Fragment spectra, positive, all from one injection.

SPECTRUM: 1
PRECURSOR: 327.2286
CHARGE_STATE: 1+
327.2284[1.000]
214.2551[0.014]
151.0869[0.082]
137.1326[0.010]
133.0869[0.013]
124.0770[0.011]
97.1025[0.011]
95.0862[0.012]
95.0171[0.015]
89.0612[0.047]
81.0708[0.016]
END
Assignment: Ion formula probably C20H32NaO2+. This ion alone may not settle the call. tR 6.7 min.

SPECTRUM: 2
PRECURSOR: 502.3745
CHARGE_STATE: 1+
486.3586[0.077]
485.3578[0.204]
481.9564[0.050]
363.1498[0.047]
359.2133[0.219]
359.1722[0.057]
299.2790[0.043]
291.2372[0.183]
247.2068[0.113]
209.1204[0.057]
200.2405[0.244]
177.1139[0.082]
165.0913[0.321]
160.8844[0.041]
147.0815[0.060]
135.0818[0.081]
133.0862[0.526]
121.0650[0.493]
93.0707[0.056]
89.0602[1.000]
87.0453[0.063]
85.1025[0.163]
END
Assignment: [M+NH4]+ of C27H48O7; a weak lead is CCCCCCCCCc1ccc(OCCOCCOCCOCCOCCOCCO)cc1 or something close to it. Class: Benzene and substituted derivatives. Estimated probability 0.51. tR 6.7 min.
Peaks: 247.2068: C17H27O+; 165.0913: C10H13O2+; 147.0815: C10H11O+; 135.0818: C9H11O+; 121.0650: C8H9O+; 93.0707: C7H9+; 87.0453: C4H7O2+; 85.1025: C6H13+
Ranked candidates for C27H48O7 [M+NH4]+: CCCCCCC(C)(C)c1ccc(OCCOCCOCCOCCOCCOCCO)cc1, p=21%; CCCCCCCCCc1ccc(OCCOCCOCCOCCOCCOCCO)cc1, p=14%; none of these, p=65%

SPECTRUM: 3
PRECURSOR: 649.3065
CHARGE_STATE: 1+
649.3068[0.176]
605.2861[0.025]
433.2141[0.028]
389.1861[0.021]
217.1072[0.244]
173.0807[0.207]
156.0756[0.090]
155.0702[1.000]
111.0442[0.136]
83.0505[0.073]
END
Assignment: Ion formula probably C30H49O15+. Estimated probability 0.66. tR 6.8 min.
Peaks: 649.3068: C30H49O15+ (precursor); 217.1072: C10H17O5+; 173.0807: C8H13O4+; 155.0702: C8H11O3+; 111.0442: C6H7O2+; 83.0505: C5H7O+
Ranked candidates for C30H48O15 [M+H]+: O=C1CCCCC(=O)OCCOCCOC(=O)CCCCC(=O)OCCOCCOC(=O)CCCCC(=O)OCCOCCO1 (in silico), p=22%; none of these, p=78%

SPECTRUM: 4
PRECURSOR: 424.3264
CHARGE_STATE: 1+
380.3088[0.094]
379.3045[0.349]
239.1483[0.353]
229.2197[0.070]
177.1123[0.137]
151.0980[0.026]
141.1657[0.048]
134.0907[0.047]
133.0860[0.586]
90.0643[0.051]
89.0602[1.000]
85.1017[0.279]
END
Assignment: Ion formula probably C21H46NO7+. Estimated probability 0.58. tR 6.8 min.
Peaks: 379.3045: C20H43O6+; 239.1483: C10H23O6+; 177.1123: C8H17O4+; 141.1657: C10H21+; 133.0860: C6H13O3+; 89.0602: C4H9O2+; 85.1017: C6H13+
Ranked candidates for C21H42O7 [M+NH4]+: CCCCCCCCCCOCCOCCOCCOCCOCCOC=O (in silico), p=13%; none of these, p=87%

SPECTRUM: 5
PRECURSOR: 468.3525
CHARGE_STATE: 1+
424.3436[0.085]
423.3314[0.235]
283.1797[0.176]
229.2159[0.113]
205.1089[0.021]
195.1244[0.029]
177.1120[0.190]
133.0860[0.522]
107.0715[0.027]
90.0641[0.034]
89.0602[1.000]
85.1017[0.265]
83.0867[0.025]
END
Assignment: Precursor loses CH3NO to 423.3314. By mass alone: 89.0602 C4H9O2+, 85.1017 C6H13+. Commonly read as 89.0602 (polyethylene glycol unit), though other structures fit. Formula candidates: C23H50NO8+ (score 0.16, explains 78%). tR 6.8 min.

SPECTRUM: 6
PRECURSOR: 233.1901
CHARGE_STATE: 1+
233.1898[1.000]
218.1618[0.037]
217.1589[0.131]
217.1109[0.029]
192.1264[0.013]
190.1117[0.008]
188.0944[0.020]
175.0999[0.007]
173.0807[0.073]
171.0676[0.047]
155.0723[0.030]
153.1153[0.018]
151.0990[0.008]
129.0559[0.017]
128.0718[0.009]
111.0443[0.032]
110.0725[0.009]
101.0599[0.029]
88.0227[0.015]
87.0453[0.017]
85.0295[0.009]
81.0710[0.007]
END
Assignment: Ion formula probably C16H25O+. This scan alone may not settle the call. tR 6.8 min.

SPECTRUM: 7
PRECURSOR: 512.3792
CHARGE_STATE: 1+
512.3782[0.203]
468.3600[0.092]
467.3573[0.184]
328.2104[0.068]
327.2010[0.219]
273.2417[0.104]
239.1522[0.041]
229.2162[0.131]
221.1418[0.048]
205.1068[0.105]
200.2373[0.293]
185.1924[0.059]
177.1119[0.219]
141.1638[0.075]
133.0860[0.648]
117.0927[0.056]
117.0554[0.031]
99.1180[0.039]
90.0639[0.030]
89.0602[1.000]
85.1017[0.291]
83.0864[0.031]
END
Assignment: Precursor loses CH3NO to 467.3573. By mass alone: 141.1638 C10H21+, 117.0927 C6H13O2+, 89.0602 C4H9O2+, 85.1017 C6H13+. Commonly read as 89.0602 (polyethylene glycol unit), though other structures fit. tR 6.8 min.

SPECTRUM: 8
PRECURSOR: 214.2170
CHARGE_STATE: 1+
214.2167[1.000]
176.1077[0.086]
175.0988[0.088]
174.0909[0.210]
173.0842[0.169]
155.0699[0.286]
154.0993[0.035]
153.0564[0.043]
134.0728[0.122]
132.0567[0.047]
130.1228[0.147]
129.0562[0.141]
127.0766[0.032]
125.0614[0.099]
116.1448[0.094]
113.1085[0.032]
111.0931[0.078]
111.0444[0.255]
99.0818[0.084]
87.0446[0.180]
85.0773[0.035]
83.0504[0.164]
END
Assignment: C13H28NO+; most likely C13H27NO as [M+H]+. No structure assigned. tR 6.8 min.

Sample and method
Organism: Homo sapiens
Instrument: Q Exactive
Preparation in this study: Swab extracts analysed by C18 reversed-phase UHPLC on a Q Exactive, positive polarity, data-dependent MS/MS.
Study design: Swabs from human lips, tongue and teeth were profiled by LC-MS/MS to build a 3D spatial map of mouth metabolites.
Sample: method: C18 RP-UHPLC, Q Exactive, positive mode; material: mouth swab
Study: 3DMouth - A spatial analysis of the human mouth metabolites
Keywords: Human, Swab, Mouth, Teeth
